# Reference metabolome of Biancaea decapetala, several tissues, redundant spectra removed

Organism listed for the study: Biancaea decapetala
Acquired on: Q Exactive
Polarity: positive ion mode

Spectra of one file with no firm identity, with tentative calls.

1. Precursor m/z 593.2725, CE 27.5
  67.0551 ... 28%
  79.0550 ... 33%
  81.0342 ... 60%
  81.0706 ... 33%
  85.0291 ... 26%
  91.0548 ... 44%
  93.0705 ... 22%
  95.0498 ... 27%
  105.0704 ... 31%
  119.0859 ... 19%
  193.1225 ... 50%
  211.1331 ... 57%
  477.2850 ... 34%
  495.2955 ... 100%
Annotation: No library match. No confident formula. Neutral losses: H3PO4 to 495.2955. Low-mass fragments fit 119.0859 C9H11+, 105.0704 C8H9+, 95.0498 C6H7O+, 93.0705 C7H9+, 91.0548 C7H7+.

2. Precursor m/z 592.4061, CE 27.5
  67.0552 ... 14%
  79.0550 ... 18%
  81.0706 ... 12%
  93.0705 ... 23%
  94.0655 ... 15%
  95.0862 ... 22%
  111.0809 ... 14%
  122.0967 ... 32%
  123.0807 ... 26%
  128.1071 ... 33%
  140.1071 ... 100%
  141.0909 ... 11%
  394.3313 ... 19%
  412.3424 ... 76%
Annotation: Likely the lipid HexCer 24:1;O4 (C30H57NO10, [M+H]+).
Fragment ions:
- 67.0552: C5H7+
- 79.0550: C6H7+
- 81.0706: C6H9+
- 93.0705: C7H9+
- 94.0655: C6H8N+
- 95.0862: C7H11+
- 111.0809: C7H11O+
- 122.0967: C8H12N+
- 123.0807: C8H11O+
- 128.1071: C7H14NO+
- 140.1071: C8H14NO+
- 141.0909: C8H13O2+
- 394.3313: C24H44NO3+
- 412.3424: C24H46NO4+

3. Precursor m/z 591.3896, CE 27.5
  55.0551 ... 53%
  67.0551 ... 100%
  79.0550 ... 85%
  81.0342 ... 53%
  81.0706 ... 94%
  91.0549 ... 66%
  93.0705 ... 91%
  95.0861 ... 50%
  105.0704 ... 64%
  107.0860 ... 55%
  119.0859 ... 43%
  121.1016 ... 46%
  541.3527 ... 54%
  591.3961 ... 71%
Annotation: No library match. No confident formula. Low-mass fragments fit 121.1016 C9H13+, 119.0859 C9H11+, 107.0860 C8H11+, 105.0704 C8H9+, 95.0861 C7H11+, 93.0705 C7H9+, 91.0549 C7H7+.

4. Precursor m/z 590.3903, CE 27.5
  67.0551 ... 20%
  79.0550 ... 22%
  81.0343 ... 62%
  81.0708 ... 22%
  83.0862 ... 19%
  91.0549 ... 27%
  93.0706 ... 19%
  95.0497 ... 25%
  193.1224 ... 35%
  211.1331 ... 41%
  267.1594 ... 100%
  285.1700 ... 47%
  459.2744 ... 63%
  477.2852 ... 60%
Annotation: Ion formula probably C30H56NO10+.
Fragment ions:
- 67.0551: C5H7+
- 79.0550: C6H7+
- 81.0343: C5H5O+
- 81.0708: C6H9+
- 83.0862: C6H11+
- 91.0549: C7H7+
- 93.0706: C7H9+
- 95.0497: C6H7O+
- 193.1224: C12H17O2+
- 211.1331: C12H19O3+
- 267.1594: C15H23O4+
- 285.1700: C15H25O5+
- 459.2744: C27H39O6+
- 477.2852: C27H41O7+

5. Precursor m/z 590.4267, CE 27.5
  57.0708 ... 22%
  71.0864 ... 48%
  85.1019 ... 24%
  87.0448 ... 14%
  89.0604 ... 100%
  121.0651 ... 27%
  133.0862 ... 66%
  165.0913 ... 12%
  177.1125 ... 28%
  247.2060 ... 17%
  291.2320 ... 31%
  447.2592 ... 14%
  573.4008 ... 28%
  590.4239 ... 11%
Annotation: Tentatively CCCCCCCCCc1ccc(OCCOCCOCCOCCOCCOCCOCCOCCO)cc1 or a related isomer (C31H56O9, [M+NH4]+). Likely class: Phenol ethers.
Chance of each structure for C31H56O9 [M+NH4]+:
- CCCCCCCCCc1ccc(OCCOCCOCCOCCOCCOCCOCCOCCO)cc1, p=0.30
- CCCCCCC(C)(C)c1ccc(OCCOCCOCCOCCOCCOCCOCCOCCO)cc1, p=0.20
- not listed, p=0.50
Fragment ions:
- 57.0708: C4H9+
- 71.0864: C5H11+
- 85.1019: C6H13+
- 87.0448: C4H7O2+
- 121.0651: C8H9O+
- 165.0913: C10H13O2+
- 247.2060: C17H27O+
- 291.2320: C19H31O2+
- 447.2592: C22H39O9+
- 573.4008: C31H57O9+ loss of NH3
- 590.4239: C31H60NO9+ precursor

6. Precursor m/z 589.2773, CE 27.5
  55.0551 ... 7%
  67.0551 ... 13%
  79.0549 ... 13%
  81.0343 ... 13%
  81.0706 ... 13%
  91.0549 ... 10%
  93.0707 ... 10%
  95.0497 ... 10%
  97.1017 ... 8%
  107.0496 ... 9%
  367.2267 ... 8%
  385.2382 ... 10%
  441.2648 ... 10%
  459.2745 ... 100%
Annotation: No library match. No confident formula. Low-mass fragments fit 107.0496 C7H7O+, 97.1017 C7H13+, 95.0497 C6H7O+, 91.0549 C7H7+.

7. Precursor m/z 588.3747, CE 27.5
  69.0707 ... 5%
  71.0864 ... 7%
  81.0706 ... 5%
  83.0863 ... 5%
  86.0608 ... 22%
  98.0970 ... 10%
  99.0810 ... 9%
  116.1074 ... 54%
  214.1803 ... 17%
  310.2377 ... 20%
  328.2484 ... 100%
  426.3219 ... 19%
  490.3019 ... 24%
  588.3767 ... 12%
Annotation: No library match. Ranked ion formulas (unconfirmed): C30H54NO10+ (71% of fragment height). Assuming C30H54NO10+: fragment formulas: 490.3019 C24H44NO9+, 426.3219 C24H44NO5+, 328.2484 C18H34NO4+, 310.2377 C18H32NO3+, 214.1803 C12H24NO2+, 116.1074 C6H14NO+, 99.0810 C6H11O+, 98.0970 C6H12N+, 86.0608 C4H8NO+, 83.0863 C6H11+, 81.0706 C6H9+, 71.0864 C5H11+, 69.0707 C5H9+. Neutral losses: C6H10O5 to 426.3219.

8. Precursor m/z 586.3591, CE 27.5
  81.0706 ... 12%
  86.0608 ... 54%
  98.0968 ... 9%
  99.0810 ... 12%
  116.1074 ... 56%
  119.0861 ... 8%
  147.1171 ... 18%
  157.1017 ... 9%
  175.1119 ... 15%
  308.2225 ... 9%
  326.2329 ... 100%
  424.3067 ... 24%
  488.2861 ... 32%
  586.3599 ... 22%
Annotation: Ion formula probably C30H52NO10+.
Fragment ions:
- 81.0706: C6H9+
- 86.0608: C4H8NO+
- 98.0968: C6H12N+
- 99.0810: C6H11O+
- 116.1074: C6H14NO+
- 119.0861: C9H11+
- 147.1171: C11H15+
- 157.1017: C12H13+
- 175.1119: C12H15O+
- 308.2225: C18H30NO3+
- 326.2329: C18H32NO4+
- 424.3067: C24H42NO5+
- 488.2861: C24H42NO9+ loss of C6H10O
- 586.3599: C30H52NO10+ precursor

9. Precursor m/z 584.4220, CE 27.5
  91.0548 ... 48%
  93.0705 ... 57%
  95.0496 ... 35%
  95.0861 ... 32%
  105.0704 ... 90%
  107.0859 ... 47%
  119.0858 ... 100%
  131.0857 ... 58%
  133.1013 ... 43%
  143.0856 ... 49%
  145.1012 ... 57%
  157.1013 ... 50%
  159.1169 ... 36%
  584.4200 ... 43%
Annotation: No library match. No confident formula. Low-mass fragments fit 159.1169 C12H15+, 157.1013 C12H13+, 145.1012 C11H13+, 143.0856 C11H11+, 133.1013 C10H13+, 131.0857 C10H11+, 119.0858 C9H11+, 107.0859 C8H11+, 105.0704 C8H9+, 95.0861 C7H11+, 95.0496 C6H7O+, 93.0705 C7H9+, 91.0548 C7H7+.

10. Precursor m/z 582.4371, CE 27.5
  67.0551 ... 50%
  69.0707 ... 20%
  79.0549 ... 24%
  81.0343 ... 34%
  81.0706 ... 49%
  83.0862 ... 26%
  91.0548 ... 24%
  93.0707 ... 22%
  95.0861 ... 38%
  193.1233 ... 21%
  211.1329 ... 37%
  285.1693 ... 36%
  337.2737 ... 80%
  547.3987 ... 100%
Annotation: Ion formula probably C33H60NO7+.
Fragment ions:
- 67.0551: C5H7+
- 69.0707: C5H9+
- 79.0549: C6H7+
- 81.0343: C5H5O+
- 81.0706: C6H9+
- 83.0862: C6H11+
- 91.0548: C7H7+
- 93.0707: C7H9+
- 95.0861: C7H11+
- 193.1233: C12H17O2+
- 211.1329: C12H19O3+
- 285.1693: C15H25O5+
- 337.2737: C21H37O3+
- 547.3987: C33H55O6+ loss of H2O + NH3

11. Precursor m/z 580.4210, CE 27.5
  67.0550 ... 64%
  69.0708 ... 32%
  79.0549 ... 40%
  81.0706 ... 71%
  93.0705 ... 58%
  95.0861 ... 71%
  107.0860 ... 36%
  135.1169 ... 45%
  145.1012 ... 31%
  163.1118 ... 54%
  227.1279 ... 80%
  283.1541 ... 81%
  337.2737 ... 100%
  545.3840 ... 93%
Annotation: Ion formula probably C33H58NO7+.
Fragment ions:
- 67.0550: C5H7+
- 69.0708: C5H9+
- 79.0549: C6H7+
- 81.0706: C6H9+
- 93.0705: C7H9+
- 95.0861: C7H11+
- 107.0860: C8H11+
- 135.1169: C10H15+
- 145.1012: C11H13+
- 163.1118: C11H15O+
- 227.1279: C12H19O4+
- 283.1541: C15H23O5+
- 337.2737: C21H37O3+
- 545.3840: C33H53O6+ loss of H2O + NH3

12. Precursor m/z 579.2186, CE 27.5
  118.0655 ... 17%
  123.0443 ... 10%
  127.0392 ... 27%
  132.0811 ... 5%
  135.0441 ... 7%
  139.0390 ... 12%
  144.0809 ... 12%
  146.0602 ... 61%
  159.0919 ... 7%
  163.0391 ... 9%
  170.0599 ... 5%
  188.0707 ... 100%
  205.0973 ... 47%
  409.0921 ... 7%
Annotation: Ion formula probably C27H35N2O12+.
Fragment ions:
- 118.0655: C8H8N+
- 123.0443: C7H7O2+
- 127.0392: C6H7O3+
- 132.0811: C9H10N+
- 135.0441: C8H7O2+
- 139.0390: C7H7O3+
- 144.0809: C10H10N+
- 146.0602: C9H8NO+
- 159.0919: C10H11N2+
- 163.0391: C9H7O3+
- 170.0599: C11H8NO+
- 188.0707: C11H10NO2+
- 205.0973: C11H13N2O2+

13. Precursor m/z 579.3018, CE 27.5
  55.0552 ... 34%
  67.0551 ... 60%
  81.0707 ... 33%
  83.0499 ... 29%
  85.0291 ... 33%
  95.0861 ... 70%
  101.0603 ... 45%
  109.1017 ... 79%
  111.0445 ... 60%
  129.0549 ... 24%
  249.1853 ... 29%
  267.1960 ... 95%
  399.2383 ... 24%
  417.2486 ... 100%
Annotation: C27H47O13+; most likely C27H46O13 as [M+H]+. No structure assigned.
Chance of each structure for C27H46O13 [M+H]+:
- CC1OC(OC2CCCCC2OC2OC(CO)C(O)C(OC(CC3CCCCC3)C(=O)O)C2O)C(O)C(O)C1O, p=0.31
- CCCCCCCCCCC=COC1=C(OC2OC(CO)C(O)C(O)C2O)C(=O)OC1(CC(O)CO)C(O)CO, p=0.04
- not listed, p=0.65
Fragment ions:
- 55.0552: C4H7+
- 67.0551: C5H7+
- 81.0707: C6H9+
- 83.0499: C5H7O+
- 85.0291: C4H5O2+
- 95.0861: C7H11+
- 101.0603: C5H9O2+
- 109.1017: C8H13+
- 111.0445: C6H7O2+
- 129.0549: C6H9O3+
- 249.1853: C16H25O2+
- 267.1960: C16H27O3+
- 399.2383: C21H35O7+
- 417.2486: C21H37O8+

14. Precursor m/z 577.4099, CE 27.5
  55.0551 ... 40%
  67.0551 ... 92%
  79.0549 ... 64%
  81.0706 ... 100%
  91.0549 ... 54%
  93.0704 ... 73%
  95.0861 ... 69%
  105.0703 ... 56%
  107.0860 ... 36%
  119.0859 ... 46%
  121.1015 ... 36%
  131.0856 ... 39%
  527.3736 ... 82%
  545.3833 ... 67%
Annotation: C34H57O7+; most likely C34H56O7 as [M+H]+. No structure assigned.
Fragment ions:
- 55.0551: C4H7+
- 67.0551: C5H7+
- 79.0549: C6H7+
- 81.0706: C6H9+
- 91.0549: C7H7+
- 93.0704: C7H9+
- 95.0861: C7H11+
- 105.0703: C8H9+
- 107.0860: C8H11+
- 119.0859: C9H11+
- 121.1015: C9H13+
- 131.0856: C10H11+
- 527.3736: C33H51O5+ loss of CH6O2
- 545.3833: C33H53O6+ loss of CH4O

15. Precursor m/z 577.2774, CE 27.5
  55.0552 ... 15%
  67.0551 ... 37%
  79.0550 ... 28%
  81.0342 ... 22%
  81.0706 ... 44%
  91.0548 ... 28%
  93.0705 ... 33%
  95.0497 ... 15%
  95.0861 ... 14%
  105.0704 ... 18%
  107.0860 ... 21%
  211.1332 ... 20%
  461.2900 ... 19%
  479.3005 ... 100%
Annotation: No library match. No confident formula. Neutral losses: H3PO4 to 479.3005. Low-mass fragments fit 107.0860 C8H11+, 105.0704 C8H9+, 95.0861 C7H11+, 95.0497 C6H7O+, 93.0705 C7H9+, 91.0548 C7H7+.

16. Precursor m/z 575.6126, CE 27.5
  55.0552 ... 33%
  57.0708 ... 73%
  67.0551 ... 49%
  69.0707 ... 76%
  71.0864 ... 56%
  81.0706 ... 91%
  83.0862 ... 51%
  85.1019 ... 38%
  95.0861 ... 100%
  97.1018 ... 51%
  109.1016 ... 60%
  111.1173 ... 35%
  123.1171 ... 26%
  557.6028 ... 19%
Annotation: Ion formula probably C40H79O+.
Fragment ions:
- 55.0552: C4H7+
- 57.0708: C4H9+
- 67.0551: C5H7+
- 69.0707: C5H9+
- 71.0864: C5H11+
- 81.0706: C6H9+
- 83.0862: C6H11+
- 85.1019: C6H13+
- 95.0861: C7H11+
- 97.1018: C7H13+
- 109.1016: C8H13+
- 111.1173: C8H15+
- 123.1171: C9H15+
- 557.6028: C40H77+ loss of H2O

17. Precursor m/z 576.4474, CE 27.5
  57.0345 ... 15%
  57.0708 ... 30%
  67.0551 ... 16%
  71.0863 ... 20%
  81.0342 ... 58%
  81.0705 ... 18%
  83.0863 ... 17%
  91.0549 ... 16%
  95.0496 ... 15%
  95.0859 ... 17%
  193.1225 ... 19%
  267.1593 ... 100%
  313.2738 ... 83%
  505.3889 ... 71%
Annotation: Ion formula probably C31H62NO8+.
Fragment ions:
- 57.0345: C3H5O+
- 57.0708: C4H9+
- 67.0551: C5H7+
- 71.0863: C5H11+
- 81.0342: C5H5O+
- 81.0705: C6H9+
- 83.0863: C6H11+
- 91.0549: C7H7+
- 95.0496: C6H7O+
- 95.0859: C7H11+
- 193.1225: C12H17O2+
- 267.1593: C15H23O4+
- 313.2738: C19H37O3+
- 505.3889: C31H53O5+ loss of H9NO3

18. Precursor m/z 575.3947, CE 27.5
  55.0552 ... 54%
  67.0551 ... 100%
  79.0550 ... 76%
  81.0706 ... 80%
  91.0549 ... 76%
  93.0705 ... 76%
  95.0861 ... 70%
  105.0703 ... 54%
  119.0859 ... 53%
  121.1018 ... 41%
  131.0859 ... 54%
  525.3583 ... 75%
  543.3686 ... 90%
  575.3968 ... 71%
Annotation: C34H55O7+; most likely C34H54O7 as [M+H]+. No structure assigned.
Fragment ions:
- 55.0552: C4H7+
- 67.0551: C5H7+
- 79.0550: C6H7+
- 81.0706: C6H9+
- 91.0549: C7H7+
- 93.0705: C7H9+
- 95.0861: C7H11+
- 105.0703: C8H9+
- 119.0859: C9H11+
- 121.1018: C9H13+
- 131.0859: C10H11+
- 525.3583: C33H49O5+ loss of CH6O2
- 543.3686: C33H51O6+ loss of CH4O
- 575.3968: C34H55O7+ precursor

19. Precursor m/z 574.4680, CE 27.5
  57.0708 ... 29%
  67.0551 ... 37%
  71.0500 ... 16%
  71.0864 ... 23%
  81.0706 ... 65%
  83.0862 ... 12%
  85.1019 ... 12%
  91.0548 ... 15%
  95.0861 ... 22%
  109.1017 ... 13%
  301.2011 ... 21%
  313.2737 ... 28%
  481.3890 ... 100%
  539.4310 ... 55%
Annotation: Ion formula probably C32H64NO7+.
Fragment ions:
- 57.0708: C4H9+
- 67.0551: C5H7+
- 71.0500: C4H7O+
- 71.0864: C5H11+
- 81.0706: C6H9+
- 83.0862: C6H11+
- 85.1019: C6H13+
- 91.0548: C7H7+
- 95.0861: C7H11+
- 109.1017: C8H13+
- 301.2011: C16H29O5+
- 313.2737: C19H37O3+
- 481.3890: C29H53O5+ loss of C3H11NO2
- 539.4310: C32H59O6+ loss of H2O + NH3

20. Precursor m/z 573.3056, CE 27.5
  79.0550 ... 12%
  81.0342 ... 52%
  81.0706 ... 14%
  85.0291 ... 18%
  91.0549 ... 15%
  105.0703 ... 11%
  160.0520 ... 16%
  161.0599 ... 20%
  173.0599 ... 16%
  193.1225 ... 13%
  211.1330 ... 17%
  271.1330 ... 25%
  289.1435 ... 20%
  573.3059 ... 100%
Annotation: Ion formula probably C32H45O9+.
Fragment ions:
- 79.0550: C6H7+
- 81.0342: C5H5O+
- 81.0706: C6H9+
- 85.0291: C4H5O2+
- 91.0549: C7H7+
- 105.0703: C8H9+
- 160.0520: C10H8O2+•
- 161.0599: C10H9O2+
- 173.0599: C11H9O2+
- 193.1225: C12H17O2+
- 211.1330: C12H19O3+
- 271.1330: C17H19O3+
- 289.1435: C17H21O4+
- 573.3059: C32H45O9+ precursor

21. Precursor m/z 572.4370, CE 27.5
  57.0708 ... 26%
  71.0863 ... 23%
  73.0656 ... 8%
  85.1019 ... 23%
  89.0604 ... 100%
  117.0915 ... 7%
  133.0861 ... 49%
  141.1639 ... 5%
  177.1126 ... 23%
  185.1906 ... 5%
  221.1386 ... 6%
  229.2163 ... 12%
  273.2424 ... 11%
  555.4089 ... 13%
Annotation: Tentatively CCCCCCCCCCOCCOCCOCCOCCOCCOCCOCCOCCOCCO or a related isomer (C28H58O10, [M+NH4]+). Likely class: Organooxygen compounds.
Chance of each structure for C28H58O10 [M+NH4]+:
- CCCCCCCCCCOCCOCCOCCOCCOCCOCCOCCOCCOCCO, p=0.53
- CC(C)CCCCCCCOCCOCCOCCOCCOCCOCCOCCOCCOCCO, p=0.04
- not listed, p=0.43
Fragment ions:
- 57.0708: C4H9+
- 71.0863: C5H11+
- 73.0656: C4H9O+
- 85.1019: C6H13+
- 89.0604: C4H9O2+
- 117.0915: C6H13O2+
- 133.0861: C6H13O3+
- 141.1639: C10H21+
- 177.1126: C8H17O4+
- 185.1906: C12H25O+
- 221.1386: C10H21O5+
- 229.2163: C14H29O2+
- 273.2424: C16H33O3+

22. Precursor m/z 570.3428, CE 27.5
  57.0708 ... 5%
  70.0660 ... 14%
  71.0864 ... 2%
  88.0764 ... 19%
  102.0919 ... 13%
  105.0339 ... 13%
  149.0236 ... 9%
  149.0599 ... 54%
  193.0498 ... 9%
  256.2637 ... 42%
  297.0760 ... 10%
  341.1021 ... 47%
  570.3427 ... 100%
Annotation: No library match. Ranked ion formulas (unconfirmed): C33H48NO7+ (74% of fragment height). Assuming C33H48NO7+: fragments: 341.1021 C19H17O6+, 297.0760 C17H13O5+, 256.2637 C16H34NO+, 193.0498 C10H9O4+, 149.0599 C9H9O2+, 149.0236 C8H5O3+, 105.0339 C7H5O+, 102.0919 C5H12NO+, 88.0764 C4H10NO+, 71.0864 C5H11+, 70.0660 C4H8N+, 57.0708 C4H9+.

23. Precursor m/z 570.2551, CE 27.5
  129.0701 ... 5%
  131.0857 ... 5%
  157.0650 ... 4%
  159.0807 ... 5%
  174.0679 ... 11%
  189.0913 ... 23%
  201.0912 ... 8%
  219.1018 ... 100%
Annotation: Tentatively 5'-Methoxyisolariciresinol 3alpha-O-beta-glucopyranoside, COc1cc2c(cc1O)C(c1cc(OC)c(O)c(OC)c1)C(COC1OC(CO)C(O)C(O)C1O)C(CO)C2 or a related isomer (C27H36O12, [M+NH4]+). Likely class: Lignan glycosides.
Chance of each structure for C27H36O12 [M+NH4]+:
- 5'-Methoxyisolariciresinol 3alpha-O-beta-glucopyranoside, COc1cc2c(cc1O)C(c1cc(OC)c(O)c(OC)c1)C(COC1OC(CO)C(O)C(O)C1O)C(CO)C2, p=0.17
- Lyoniside, COc1cc(C2c3c(cc(OC)c(O)c3OC)CC(CO)C2COC2OCC(O)C(O)C2O)cc(OC)c1O, p=0.13
- not listed, p=0.70
Fragment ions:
- 129.0701: C10H9+
- 131.0857: C10H11+
- 157.0650: C11H9O+
- 159.0807: C11H11O+
- 174.0679: C11H10O2+•
- 189.0913: C12H13O2+
- 201.0912: C13H13O2+
- 219.1018: C13H15O3+

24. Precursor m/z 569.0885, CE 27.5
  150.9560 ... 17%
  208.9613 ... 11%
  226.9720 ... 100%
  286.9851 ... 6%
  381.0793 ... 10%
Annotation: Likely inorganic or metal-containing ion.

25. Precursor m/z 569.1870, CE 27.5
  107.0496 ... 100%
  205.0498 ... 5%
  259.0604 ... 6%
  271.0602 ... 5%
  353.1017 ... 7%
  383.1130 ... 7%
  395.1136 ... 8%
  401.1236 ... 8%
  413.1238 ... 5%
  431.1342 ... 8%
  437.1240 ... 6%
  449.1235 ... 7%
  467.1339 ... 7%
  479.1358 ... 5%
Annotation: C26H33O14+; most likely C26H32O14 as [M+H]+. No structure assigned.
Fragment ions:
- 107.0496: C7H7O+
- 205.0498: C11H9O4+
- 259.0604: C14H11O5+
- 271.0602: C15H11O5+
- 401.1236: C21H21O8+
- 431.1342: C22H23O9+
- 437.1240: C24H21O8+
- 449.1235: C25H21O8+
- 467.1339: C25H23O9+
- 479.1358: C26H23O9+ loss of H10O5

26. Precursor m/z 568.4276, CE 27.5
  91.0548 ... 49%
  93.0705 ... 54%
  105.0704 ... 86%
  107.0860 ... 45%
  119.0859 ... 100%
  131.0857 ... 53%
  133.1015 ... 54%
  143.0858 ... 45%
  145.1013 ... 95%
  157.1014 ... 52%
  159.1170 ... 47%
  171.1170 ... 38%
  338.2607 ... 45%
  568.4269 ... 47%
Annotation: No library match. Ranked ion formulas (unconfirmed): C36H59NO2P+ (96% of fragment height). Low-mass fragments fit 171.1170 C13H15+, 159.1170 C12H15+, 157.1014 C12H13+, 145.1013 C11H13+, 143.0858 C11H11+, 133.1015 C10H13+, 131.0857 C10H11+, 119.0859 C9H11+, 107.0860 C8H11+, 105.0704 C8H9+, 93.0705 C7H9+, 91.0548 C7H7+.

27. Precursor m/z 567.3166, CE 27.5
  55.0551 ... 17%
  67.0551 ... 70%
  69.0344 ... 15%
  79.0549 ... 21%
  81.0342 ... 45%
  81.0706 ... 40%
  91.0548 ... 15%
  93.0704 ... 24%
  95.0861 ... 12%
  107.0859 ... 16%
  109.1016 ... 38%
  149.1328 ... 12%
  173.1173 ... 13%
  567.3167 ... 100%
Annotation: Ion formula probably C30H47O10+.
Fragment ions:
- 55.0551: C4H7+
- 67.0551: C5H7+
- 69.0344: C4H5O+
- 79.0549: C6H7+
- 81.0342: C5H5O+
- 81.0706: C6H9+
- 91.0548: C7H7+
- 93.0704: C7H9+
- 95.0861: C7H11+
- 107.0859: C8H11+
- 109.1016: C8H13+
- 149.1328: C11H17+
- 173.1173: C9H17O3+
- 567.3167: C30H47O10+ precursor

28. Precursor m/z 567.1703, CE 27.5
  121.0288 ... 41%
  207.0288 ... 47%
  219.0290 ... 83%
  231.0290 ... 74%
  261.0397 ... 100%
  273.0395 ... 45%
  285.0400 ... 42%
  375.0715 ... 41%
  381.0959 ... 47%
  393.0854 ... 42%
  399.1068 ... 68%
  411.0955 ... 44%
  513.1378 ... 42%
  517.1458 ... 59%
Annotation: Tentatively O=C1CC(c2ccc(O)cc2)Oc2c1c(O)c(C1OCC(O)C(O)C1O)c(O)c2C1OC(CO)C(O)C(O)C1O or a related isomer (C26H30O14, [M+H]+). Likely class: Flavonoids.
Chance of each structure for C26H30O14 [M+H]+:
- O=C1CC(c2ccc(O)cc2)Oc2c1c(O)c(C1OC(CO)C(O)C(O)C1O)c(O)c2C1OCC(O)C(O)C1O, p=0.13
- O=C1CC(c2ccc(O)cc2)Oc2c1c(O)c(C1OCC(O)C(O)C1O)c(O)c2C1OC(CO)C(O)C(O)C1O, p=0.11
- not listed, p=0.76
Fragment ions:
- 121.0288: C7H5O2+
- 207.0288: C10H7O5+
- 219.0290: C11H7O5+
- 231.0290: C12H7O5+
- 261.0397: C13H9O6+
- 273.0395: C14H9O6+
- 285.0400: C15H9O6+
- 375.0715: C18H15O9+

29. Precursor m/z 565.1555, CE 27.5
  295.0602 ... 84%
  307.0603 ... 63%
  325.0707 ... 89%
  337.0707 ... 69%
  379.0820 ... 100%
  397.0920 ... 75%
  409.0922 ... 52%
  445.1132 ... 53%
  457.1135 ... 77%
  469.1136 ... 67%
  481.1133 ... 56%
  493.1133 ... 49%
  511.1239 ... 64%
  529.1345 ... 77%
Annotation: Composition C26H29O14+; not identified further. Likely class: Flavonoids.
Fragment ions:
- 295.0602: C17H11O5+
- 307.0603: C18H11O5+
- 325.0707: C18H13O6+
- 337.0707: C19H13O6+
- 397.0920: C21H17O8+
- 445.1132: C22H21O10+
- 457.1135: C23H21O10+
- 469.1136: C24H21O10+ loss of C2H8O4
- 481.1133: C25H21O10+ loss of CH8O4
- 493.1133: C26H21O10+ loss of H8O4
- 511.1239: C26H23O11+ loss of 3 H2O
- 529.1345: C26H25O12+ loss of 2 H2O
